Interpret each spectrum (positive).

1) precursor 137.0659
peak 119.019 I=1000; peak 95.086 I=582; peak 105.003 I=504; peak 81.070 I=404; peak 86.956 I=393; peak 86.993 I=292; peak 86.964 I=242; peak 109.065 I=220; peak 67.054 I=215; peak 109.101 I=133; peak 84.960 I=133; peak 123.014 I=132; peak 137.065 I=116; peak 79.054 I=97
No confident formula. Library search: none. tR 1.6 min.

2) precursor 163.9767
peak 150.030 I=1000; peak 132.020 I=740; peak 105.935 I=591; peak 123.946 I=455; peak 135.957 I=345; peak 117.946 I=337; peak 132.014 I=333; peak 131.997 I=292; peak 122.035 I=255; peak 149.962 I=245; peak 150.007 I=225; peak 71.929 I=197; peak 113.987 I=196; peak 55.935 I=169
Likely inorganic or metal-containing ion. A better scan would help confirm this. Estimated probability 0.78. tR 1.5 min.

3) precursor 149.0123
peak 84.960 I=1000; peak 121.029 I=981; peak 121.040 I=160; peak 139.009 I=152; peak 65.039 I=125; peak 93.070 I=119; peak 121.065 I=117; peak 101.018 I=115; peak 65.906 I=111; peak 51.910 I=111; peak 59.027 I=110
No confident formula. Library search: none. tR 1.6 min.

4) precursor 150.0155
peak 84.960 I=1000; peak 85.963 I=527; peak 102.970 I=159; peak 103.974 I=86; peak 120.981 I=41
Likely inorganic or metal-containing ion. Estimated probability 0.80. tR 1.6 min.

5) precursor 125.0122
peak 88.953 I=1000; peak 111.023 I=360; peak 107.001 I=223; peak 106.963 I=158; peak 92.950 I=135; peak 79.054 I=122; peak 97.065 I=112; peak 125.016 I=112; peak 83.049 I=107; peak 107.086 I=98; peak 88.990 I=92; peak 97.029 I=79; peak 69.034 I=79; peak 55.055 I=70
Mass differences fit H2O to 107.001. No confident formula. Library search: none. tR 1.6 min.

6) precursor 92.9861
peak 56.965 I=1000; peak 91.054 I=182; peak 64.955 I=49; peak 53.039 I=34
Mass differences fit 2 H2O to 56.965. No confident formula. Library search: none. tR 1.6 min.

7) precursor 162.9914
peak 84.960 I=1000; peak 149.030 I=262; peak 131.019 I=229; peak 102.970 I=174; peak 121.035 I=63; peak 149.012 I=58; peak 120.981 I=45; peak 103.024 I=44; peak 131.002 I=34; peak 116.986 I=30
Likely magnesium adduct ion: MgC3H7O4S+. Estimated probability 0.76. tR 1.6 min.

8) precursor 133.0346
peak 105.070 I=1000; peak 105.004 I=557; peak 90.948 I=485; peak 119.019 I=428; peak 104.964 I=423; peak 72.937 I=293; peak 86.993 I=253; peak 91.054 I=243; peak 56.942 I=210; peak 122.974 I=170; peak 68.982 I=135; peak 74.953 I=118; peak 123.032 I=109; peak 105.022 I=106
Likely magnesium adduct ion: MgC3H9O4+. Estimated probability 0.73. tR 1.5 min.

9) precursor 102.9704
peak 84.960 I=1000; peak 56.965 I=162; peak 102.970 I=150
Likely inorganic or metal-containing ion. Estimated probability 0.80. tR 1.6 min.

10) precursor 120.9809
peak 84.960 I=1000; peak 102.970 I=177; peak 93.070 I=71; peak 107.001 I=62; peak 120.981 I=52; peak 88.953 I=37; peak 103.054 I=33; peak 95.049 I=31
Likely calcium adduct ion: CaCH5O4+. Estimated probability 0.56. tR 1.5 min.

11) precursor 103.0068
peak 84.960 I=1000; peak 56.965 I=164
Likely calcium adduct ion: CaC2H7O2+. Estimated probability 0.74. tR 1.6 min.

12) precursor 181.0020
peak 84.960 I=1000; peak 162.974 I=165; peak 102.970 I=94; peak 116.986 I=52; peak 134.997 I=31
Likely inorganic or metal-containing ion. Estimated probability 0.80. tR 1.6 min.

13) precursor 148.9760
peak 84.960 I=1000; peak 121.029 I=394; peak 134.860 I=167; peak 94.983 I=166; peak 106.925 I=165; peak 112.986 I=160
Likely inorganic or metal-containing ion. Estimated probability 0.65. tR 1.6 min.

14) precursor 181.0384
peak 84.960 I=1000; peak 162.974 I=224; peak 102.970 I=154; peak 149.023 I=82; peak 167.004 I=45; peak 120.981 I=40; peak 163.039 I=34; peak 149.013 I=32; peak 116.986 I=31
Likely inorganic or metal-containing ion. Estimated probability 0.80. tR 1.6 min.

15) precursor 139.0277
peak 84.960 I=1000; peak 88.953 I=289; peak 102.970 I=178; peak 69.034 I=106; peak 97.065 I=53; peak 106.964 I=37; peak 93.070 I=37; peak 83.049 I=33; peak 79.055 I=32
Likely inorganic or metal-containing ion. A better scan would help confirm this. Estimated probability 0.78. tR 1.6 min.

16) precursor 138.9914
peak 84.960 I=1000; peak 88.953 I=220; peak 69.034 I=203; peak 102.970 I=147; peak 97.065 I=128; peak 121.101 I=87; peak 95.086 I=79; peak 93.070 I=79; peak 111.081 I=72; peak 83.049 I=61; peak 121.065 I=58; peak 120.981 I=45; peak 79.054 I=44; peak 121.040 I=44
Likely calcium adduct ion: CaCH7O5+. Estimated probability 0.50. tR 1.6 min.

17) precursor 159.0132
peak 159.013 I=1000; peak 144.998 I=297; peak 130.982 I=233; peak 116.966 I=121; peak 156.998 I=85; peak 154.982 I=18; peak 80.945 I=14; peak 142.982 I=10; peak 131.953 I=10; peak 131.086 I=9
Likely inorganic or metal-containing ion. A better scan would help confirm this. Estimated probability 0.78. tR 1.5 min.

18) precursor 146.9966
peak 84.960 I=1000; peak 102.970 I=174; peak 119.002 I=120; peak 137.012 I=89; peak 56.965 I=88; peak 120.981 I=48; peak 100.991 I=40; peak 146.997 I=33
Likely calcium adduct ion: CaC3H7O4+. Estimated probability 0.91. tR 1.6 min.

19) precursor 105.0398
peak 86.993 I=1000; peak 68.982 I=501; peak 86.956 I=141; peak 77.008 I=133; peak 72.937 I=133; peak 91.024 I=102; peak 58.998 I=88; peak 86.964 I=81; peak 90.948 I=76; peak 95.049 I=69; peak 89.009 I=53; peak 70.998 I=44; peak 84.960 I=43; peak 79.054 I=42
Mass differences fit C2H4 to 77.008. No confident formula. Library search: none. tR 1.6 min.

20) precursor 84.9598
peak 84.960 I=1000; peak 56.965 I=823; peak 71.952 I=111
Likely inorganic or metal-containing ion. A better scan would help confirm this. Estimated probability 0.78. tR 1.6 min.

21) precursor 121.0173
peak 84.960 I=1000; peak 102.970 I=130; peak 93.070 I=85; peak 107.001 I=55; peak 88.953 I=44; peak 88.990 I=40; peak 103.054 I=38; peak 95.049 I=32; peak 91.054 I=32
Likely inorganic or metal-containing ion. Estimated probability 0.80. tR 1.5 min.

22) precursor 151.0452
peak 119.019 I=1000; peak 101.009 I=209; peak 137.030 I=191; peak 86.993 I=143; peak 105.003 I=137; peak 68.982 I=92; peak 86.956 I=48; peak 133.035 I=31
Mass differences fit CH4O to 119.019, C2H6O to 105.003. No confident formula. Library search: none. tR 1.6 min.

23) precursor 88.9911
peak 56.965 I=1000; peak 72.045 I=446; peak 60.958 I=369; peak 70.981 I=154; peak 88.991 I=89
Likely inorganic or metal-containing ion. Estimated probability 0.80. tR 1.5 min.

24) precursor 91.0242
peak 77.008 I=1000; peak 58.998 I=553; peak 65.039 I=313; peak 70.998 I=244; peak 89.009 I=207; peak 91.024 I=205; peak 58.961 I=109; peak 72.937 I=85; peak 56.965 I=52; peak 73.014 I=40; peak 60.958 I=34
Mass differences fit CH4O to 58.998. No confident formula. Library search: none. tR 1.6 min.

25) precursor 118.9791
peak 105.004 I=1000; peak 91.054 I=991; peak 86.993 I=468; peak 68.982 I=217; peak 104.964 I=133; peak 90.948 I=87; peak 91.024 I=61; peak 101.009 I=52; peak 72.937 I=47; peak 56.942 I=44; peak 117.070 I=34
Likely iron adduct ion: FeC2H7O2+. A better scan would help confirm this. Estimated probability 0.95. tR 1.5 min.

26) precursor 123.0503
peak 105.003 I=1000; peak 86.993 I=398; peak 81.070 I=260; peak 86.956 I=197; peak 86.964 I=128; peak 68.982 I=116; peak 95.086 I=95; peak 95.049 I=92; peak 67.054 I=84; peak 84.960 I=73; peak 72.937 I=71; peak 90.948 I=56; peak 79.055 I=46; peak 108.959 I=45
No confident formula. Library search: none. tR 1.6 min.

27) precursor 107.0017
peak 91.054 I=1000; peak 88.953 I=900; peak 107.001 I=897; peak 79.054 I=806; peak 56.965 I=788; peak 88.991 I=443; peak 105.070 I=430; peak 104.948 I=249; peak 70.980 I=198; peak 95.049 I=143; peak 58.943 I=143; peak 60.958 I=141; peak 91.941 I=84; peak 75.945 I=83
Likely inorganic or metal-containing ion. A better scan would help confirm this. Estimated probability 0.78. tR 1.5 min.

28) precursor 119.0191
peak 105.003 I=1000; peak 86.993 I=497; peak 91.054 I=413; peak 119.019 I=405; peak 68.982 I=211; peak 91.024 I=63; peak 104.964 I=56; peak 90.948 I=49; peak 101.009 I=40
Likely magnesium adduct ion: MgC2H7O4+. Estimated probability 0.97. tR 1.5 min.

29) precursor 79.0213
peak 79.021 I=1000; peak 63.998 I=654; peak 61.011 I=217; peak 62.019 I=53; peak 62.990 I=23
Mass differences fit H2O to 61.011. Best structure, with high confidence: Dimethyl sulfoxide, C[S+](C)[O-] (C2H6OS, [M+H]+). Estimated probability 0.90. tR 1.5 min.
Candidates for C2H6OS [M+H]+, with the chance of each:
- 0.90 Dimethyl sulfoxide, C[S+](C)[O-]
- 0.10 other

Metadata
MS platform: Q Exactive HF
Setting: river, Luxembourg monitoring
Material: river surface water
Method: LC-HRMS Q Exactive HF, positive mode
Extract: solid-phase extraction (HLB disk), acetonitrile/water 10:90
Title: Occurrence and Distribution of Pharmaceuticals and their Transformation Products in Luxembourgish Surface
